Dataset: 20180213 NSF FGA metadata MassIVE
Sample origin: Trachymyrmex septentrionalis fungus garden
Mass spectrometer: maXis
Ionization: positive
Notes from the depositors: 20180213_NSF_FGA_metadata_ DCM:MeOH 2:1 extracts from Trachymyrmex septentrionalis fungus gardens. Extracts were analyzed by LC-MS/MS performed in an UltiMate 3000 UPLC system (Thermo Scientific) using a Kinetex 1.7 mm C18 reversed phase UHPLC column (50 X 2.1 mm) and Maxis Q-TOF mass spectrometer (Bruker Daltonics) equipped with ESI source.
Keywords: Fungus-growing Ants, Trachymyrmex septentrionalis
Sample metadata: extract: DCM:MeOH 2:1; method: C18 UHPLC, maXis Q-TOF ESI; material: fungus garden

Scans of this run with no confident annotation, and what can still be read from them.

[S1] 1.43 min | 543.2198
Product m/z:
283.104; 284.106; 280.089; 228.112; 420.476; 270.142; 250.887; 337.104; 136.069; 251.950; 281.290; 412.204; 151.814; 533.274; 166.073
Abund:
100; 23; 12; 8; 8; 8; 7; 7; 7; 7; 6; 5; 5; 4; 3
Ion formula C28H32N4NaO6+; adduct and structure open. A better scan would help confirm this. Confidence 0.96.
Peaks: 280.089 C10H15N3NaO5+; 412.204 C26H26N3O2+

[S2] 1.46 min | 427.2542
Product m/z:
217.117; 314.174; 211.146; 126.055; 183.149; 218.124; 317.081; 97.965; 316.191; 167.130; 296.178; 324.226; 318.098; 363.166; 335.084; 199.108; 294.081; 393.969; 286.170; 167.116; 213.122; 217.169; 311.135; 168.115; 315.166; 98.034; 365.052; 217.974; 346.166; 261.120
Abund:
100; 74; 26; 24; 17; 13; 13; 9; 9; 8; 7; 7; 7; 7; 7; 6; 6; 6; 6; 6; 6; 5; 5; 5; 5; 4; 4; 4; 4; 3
Likely formula C20H34N4O6 ([M+H]+, ion C20H35N4O6+). Confidence 0.84.
Chance of each structure for C20H34N4O6 [M+H]+: CCC(C)C(N)C(=O)N1CCCC1C(=O)N1CCCC1C(=O)NC(C(=O)O)C(C)O (in silico), p=10%; CC(C)CC(N)C(=O)N1CCCC1C(=O)N1CCCC1C(=O)NC(C(=O)O)C(C)O (in silico), p=5%; something else, p=85%
Peaks: 98.034 C3H4N3O+; 126.055 C6H8NO2+; 183.149 C10H19N2O+; 199.108 C9H15N2O3+; 211.146 C16H19+; 213.122 C10H17N2O3+; 217.117 C9H17N2O4+; 217.169 C14H21N2+; 311.135 C13H19N4O5+; 314.174 C19H24NO3+; 315.166 C13H23N4O5+; 316.191 C19H26NO3+; 324.226 C17H30N3O3+

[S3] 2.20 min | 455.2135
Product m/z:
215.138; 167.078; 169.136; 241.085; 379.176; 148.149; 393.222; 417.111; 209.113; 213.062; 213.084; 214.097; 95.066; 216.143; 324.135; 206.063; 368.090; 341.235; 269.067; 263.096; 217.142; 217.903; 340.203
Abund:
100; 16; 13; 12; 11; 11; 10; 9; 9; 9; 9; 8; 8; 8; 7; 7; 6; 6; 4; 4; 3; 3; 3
Likely formula C20H30N4O8 ([M+H]+, ion C20H31N4O8+). Class: Polypeptides. A better scan would help confirm this. Confidence 0.92.
Chance of each structure for C20H30N4O8 [M+H]+: CC(C)C(NC(=O)C1CCCN1C(=O)C(CCC(=O)O)NC(=O)C1CCC(=O)N1)C(=O)O (in silico), p=20%; something else, p=80%
Peaks: 209.113 C7H17N2O5+; 214.097 C12H12N3O+; 215.138 C10H19N2O3+; 241.085 C15H13O3+; 324.135 C18H18N3O3+

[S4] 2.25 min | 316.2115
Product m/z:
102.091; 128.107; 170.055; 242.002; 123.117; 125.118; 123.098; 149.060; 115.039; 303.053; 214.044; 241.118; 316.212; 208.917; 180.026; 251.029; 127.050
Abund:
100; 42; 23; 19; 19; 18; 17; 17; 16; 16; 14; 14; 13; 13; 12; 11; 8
Likely formula C16H29NO5 ([M+H]+, ion C16H30NO5+). A better scan would help confirm this. Confidence 0.84.
Chance of each structure for C16H29NO5 [M+H]+: COC(=O)CCC(=O)OCCN1C(C)(C)CC(O)CC1(C)C, p=9%; CC1(C)CC(OC(=O)CCCC(=O)O)CC(C)(C)N1CCO (in silico), p=3%; something else, p=88%
Peaks: 102.091 C5H12NO+; 115.039 C5H7O3+; 123.117 C9H15+; 128.107 C7H14NO+; 149.060 C9H9O2+; 316.212 C16H30NO5+ (precursor)

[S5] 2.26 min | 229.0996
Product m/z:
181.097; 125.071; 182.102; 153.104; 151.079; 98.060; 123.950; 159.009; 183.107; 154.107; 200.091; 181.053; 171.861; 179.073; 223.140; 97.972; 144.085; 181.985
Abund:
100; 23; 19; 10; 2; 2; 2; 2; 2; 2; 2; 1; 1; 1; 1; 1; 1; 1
Tentatively cyclo(methionylpropyl), CSCCC1NC(=O)C2CCCN2C1=O or a related isomer (C10H16N2O2S, [M+H]+). Confidence 0.59.
Chance of each structure for C10H16N2O2S [M+H]+: cyclo(methionylpropyl), CSCCC1NC(=O)C2CCCN2C1=O, p=59%; something else, p=41%
Peaks: 125.071 C6H9N2O+; 181.097 C9H13N2O2+

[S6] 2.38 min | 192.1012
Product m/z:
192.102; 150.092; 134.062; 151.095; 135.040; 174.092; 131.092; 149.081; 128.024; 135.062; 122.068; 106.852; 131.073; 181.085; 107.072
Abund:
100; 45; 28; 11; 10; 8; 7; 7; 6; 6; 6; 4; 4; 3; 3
Ion formula C11H14NO2+; adduct and structure open.

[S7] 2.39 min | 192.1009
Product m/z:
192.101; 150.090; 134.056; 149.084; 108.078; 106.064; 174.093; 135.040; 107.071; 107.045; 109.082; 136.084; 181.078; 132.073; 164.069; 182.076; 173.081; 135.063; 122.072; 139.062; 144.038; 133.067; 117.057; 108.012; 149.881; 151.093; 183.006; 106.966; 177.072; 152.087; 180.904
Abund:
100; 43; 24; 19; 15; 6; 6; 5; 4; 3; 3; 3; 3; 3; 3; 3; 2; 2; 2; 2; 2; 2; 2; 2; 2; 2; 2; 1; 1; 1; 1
Ion formula C11H14NO2+; adduct and structure open. A better scan would help confirm this. Confidence 0.96.
Peaks: 106.064 C7H8N+; 150.090 C9H12NO+; 192.101 C11H14NO2+ (precursor)

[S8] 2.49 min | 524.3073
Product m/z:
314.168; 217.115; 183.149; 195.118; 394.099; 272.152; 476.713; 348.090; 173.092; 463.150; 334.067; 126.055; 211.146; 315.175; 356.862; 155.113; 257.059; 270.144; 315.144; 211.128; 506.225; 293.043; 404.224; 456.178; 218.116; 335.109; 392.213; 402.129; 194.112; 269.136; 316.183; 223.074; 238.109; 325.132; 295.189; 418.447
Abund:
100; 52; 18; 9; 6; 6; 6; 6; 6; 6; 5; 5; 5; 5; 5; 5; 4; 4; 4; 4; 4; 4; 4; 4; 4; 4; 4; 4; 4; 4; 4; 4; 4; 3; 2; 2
Likely formula C25H41N5O7 ([M+H]+, ion C25H42N5O7+). Class: Polypeptides. A better scan would help confirm this. Confidence 0.93.
Chance of each structure for C25H41N5O7 [M+H]+: CCC(C)C(NC(=O)C1CCCN1)C(=O)N1CCCC1C(=O)N1CCCC1C(=O)NC(C(=O)O)C(C)O (in silico), p=15%; CC(C)CC(NC(=O)C1CCCN1)C(=O)N1CCCC1C(=O)N1CCCC1C(=O)NC(C(=O)O)C(C)O (in silico), p=7%; something else, p=78%
Peaks: 126.055 C6H8NO2+; 173.092 C7H13N2O3+; 183.149 C10H19N2O+; 211.128 C7H19N2O5+; 211.146 C16H19+; 270.144 C12H20N3O4+; 315.144 C15H23O7+

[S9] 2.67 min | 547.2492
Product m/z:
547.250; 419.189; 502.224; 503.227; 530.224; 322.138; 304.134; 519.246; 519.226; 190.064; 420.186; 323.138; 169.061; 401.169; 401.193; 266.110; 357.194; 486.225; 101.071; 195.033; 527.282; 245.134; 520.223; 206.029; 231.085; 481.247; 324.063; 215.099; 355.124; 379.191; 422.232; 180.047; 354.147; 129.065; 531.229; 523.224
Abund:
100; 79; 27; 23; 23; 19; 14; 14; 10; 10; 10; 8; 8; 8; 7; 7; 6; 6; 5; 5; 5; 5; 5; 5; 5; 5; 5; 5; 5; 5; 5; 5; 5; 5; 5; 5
Tentative composition C23H36N6NaO8+. This ion alone may not settle the call. Confidence 0.70.
Peaks: 101.071 C4H9N2O+; 129.065 C5H9N2O2+; 190.064 C14H8N+; 502.224 C22H33N5NaO7+; 530.224 C23H33N5NaO8+; 547.250 C23H36N6NaO8+ (precursor)

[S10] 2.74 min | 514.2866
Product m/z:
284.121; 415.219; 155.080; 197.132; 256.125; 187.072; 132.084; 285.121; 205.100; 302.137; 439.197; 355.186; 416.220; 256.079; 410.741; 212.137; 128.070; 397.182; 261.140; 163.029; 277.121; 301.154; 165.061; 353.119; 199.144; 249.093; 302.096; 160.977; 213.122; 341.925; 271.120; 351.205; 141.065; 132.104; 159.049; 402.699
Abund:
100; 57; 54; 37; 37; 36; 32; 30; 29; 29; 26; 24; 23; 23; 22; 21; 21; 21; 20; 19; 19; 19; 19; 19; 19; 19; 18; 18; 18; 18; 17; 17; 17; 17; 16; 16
Tentative composition C23H40N5O8+. The call may need more than this one scan. Confidence 0.66.
Peaks: 128.070 C6H10NO2+; 141.065 C6H9N2O2+; 155.080 C7H11N2O2+; 187.072 C7H11N2O4+; 197.132 C15H17+; 199.144 C10H19N2O2+; 205.100 C16H13+; 212.137 C5H18N5O4+; 213.122 C10H17N2O3+; 256.079 C6H14N3O8+; 256.125 C6H18N5O6+; 261.140 C18H17N2+; 277.121 C19H17O2+; 302.096 C11H16N3O7+; 351.205 C22H27N2O2+; 355.186 C17H27N2O6+; 397.182 C20H29O8+; 415.219 C18H31N4O7+

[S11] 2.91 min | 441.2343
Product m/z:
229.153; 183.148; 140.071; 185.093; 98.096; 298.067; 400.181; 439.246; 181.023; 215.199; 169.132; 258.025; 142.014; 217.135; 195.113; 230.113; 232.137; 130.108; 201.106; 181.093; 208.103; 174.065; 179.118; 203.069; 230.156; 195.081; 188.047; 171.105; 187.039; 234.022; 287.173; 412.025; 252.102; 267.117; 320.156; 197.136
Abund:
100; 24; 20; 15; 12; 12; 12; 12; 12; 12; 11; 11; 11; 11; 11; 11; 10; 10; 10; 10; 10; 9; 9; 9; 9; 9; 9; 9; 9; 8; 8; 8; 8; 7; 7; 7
Small ions: 142.014 C5H4NO4+, 140.071 C7H10NO2+, 98.096 C6H12N+.

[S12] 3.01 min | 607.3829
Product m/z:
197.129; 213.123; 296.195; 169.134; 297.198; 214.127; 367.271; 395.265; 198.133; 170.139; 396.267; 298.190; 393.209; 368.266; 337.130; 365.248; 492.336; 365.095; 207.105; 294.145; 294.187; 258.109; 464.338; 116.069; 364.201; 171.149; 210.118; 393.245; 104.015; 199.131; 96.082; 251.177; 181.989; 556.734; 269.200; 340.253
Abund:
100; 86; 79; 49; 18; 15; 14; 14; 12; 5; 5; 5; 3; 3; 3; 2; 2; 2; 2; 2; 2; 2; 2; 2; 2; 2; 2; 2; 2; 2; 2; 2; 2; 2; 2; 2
Tentatively CC(C)C(NC(=O)C1CCCN1)C(=O)NC(C(=O)NC(C(=O)N1CCCC1C(=O)N1CCCC1C(=O)O)C(C)C)C(C)C or a related isomer (C30H50N6O7, [M+H]+). Class: Polypeptides. Confidence 0.63.
Chance of each structure for C30H50N6O7 [M+H]+: CC(C)C(NC(=O)C1CCCN1)C(=O)NC(C(=O)NC(C(=O)N1CCCC1C(=O)N1CCCC1C(=O)O)C(C)C)C(C)C, p=63%; CC(C)C(N)C(=O)N1CCCC1C(=O)NC(C(=O)NC(C(=O)N1CCCC1C(=O)N1CCCC1C(=O)O)C(C)C)C(C)C (in silico), p=4%; something else, p=33%
Peaks: 169.134 C9H17N2O+; 197.129 C10H17N2O2+; 213.123 C10H17N2O3+; 296.195 C15H26N3O3+; 298.190 C18H24N3O+; 395.265 C20H35N4O4+

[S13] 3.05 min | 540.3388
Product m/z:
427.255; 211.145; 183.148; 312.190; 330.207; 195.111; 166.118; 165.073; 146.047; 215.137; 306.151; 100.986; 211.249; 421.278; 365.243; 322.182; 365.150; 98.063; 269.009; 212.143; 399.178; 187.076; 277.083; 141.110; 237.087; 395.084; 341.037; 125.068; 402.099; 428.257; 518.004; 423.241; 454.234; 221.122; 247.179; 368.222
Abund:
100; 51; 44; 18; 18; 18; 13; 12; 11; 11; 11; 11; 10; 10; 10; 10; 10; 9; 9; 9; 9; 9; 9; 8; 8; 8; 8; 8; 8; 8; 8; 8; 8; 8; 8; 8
Tentative composition C26H46N5O7+. Confidence 0.66.
Chance of each structure for C26H45N5O7 [M+H]+: CCC(C)C(N)C(=O)N1CCCC1C(=O)N1CCCC1C(=O)NC(CC(C)C)C(=O)NC(C(=O)O)C(C)O, p=11%; CCC(C)C(N)C(=O)N1CCCC1C(=O)N1CCCC1C(=O)NC(C(=O)NC(C(=O)O)C(C)O)C(C)CC (in silico), p=8%; something else, p=81%
Peaks: 100.986 C3HO4+; 166.118 C5H16N3O3+; 187.076 C12H11O2+; 211.145 C11H19N2O2+; 212.143 C15H18N+; 237.087 C11H13N2O4+; 277.083 C13H13N2O5+; 312.190 C15H26N3O4+; 330.207 C20H28NO3+; 365.243 C20H33N2O4+; 368.222 C23H30NO3+; 423.241 C24H31N4O3+

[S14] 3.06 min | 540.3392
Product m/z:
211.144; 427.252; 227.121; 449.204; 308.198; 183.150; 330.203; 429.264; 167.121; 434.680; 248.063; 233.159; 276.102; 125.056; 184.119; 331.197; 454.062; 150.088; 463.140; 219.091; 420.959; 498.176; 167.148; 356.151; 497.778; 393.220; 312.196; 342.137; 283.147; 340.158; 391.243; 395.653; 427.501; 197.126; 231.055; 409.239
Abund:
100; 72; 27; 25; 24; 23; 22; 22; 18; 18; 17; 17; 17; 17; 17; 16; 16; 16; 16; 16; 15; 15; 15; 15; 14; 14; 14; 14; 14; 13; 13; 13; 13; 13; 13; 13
Tentative composition C26H46N5O7+. Confidence 0.60.
Peaks: 125.056 C2H9N2O4+; 150.088 C4H12N3O3+; 183.150 C10H19N2O+; 184.119 C7H14N5O+; 211.144 C11H19N2O2+; 219.091 C15H11N2+; 233.159 C9H21N4O3+; 276.102 C18H14NO2+; 330.203 C15H28N3O5+; 331.197 C14H27N4O5+; 340.158 C14H22N5O5+; 391.243 C18H35N2O7+; 427.252 C20H35N4O6+

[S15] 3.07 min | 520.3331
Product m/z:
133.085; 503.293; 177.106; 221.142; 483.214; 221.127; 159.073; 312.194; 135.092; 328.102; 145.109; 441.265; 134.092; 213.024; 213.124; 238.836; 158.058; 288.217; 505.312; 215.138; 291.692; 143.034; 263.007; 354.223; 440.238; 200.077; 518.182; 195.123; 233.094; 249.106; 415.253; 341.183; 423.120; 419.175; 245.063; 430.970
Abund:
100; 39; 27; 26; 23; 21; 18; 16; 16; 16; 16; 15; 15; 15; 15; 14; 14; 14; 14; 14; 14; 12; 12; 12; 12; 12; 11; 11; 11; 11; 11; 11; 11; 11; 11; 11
Tentative composition C22H50NO12+. A better scan would help confirm this.

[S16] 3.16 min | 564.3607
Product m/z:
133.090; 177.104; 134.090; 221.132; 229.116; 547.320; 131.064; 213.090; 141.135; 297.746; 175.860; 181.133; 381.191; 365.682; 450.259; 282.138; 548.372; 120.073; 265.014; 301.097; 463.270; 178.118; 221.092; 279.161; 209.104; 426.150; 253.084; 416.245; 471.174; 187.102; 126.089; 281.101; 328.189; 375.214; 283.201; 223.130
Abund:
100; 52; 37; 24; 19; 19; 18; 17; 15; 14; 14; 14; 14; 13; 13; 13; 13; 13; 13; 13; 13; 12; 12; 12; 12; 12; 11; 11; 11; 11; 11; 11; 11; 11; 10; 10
Tentative composition C24H54NO13+. A better scan would help confirm this. Much of the strong signal is not assigned to this ion.
